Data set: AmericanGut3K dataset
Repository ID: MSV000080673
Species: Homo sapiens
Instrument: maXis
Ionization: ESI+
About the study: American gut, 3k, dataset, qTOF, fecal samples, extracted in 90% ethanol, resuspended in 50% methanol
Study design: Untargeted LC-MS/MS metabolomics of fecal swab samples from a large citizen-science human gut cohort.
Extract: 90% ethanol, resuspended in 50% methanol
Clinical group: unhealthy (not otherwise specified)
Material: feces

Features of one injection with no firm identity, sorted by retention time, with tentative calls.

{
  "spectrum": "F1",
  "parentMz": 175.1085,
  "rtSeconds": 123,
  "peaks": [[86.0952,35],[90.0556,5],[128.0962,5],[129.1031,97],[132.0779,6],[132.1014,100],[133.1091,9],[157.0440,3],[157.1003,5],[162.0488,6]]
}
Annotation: Mass differences fit HNCO to 132.1014, CH2O2 to 129.1031. By mass alone: 132.1014 C6H14NO2+. Formula: undetermined. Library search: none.

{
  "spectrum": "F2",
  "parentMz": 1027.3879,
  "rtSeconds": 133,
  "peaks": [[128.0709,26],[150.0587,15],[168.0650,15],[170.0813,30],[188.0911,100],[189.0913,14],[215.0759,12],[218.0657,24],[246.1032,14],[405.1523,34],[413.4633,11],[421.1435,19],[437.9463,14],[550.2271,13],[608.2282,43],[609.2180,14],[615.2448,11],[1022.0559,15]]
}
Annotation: By mass alone: 170.0813 C8H12NO3+, 128.0709 C6H10NO2+. Formula: undetermined. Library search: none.

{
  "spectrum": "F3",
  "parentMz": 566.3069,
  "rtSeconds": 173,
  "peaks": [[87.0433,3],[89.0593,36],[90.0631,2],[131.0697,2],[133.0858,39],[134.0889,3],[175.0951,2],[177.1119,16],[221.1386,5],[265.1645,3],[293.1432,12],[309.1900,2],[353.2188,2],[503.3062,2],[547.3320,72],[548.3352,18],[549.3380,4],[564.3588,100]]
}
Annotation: By mass alone: 133.0858 C6H13O3+, 89.0593 C4H9O2+. Formula: undetermined. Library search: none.
